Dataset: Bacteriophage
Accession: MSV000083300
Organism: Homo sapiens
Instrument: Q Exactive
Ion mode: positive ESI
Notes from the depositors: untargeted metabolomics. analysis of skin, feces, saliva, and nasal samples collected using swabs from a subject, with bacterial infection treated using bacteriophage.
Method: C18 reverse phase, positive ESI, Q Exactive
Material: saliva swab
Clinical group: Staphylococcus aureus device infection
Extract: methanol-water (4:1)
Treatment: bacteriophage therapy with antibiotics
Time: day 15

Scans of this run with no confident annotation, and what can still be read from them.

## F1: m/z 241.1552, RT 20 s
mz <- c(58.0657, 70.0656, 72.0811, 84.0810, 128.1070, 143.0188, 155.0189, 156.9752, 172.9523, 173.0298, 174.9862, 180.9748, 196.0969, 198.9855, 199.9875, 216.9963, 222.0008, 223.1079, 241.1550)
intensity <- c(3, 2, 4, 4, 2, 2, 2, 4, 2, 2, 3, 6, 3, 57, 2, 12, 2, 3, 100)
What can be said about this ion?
Best ion formula, uncertain: C12H21N2O3+. The call may need more than this one scan.

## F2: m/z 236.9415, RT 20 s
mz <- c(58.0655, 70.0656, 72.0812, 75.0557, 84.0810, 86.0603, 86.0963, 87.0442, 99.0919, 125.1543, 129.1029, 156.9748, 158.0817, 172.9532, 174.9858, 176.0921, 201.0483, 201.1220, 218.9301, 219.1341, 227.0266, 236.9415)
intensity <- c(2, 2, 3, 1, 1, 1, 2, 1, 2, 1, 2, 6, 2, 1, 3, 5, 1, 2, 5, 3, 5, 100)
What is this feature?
Likely inorganic or metal-containing ion. A better scan would help confirm this.

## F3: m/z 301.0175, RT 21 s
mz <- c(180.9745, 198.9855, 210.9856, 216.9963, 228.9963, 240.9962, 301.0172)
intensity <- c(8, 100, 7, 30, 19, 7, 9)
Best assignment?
Likely inorganic or metal-containing ion. A better scan would help confirm this.
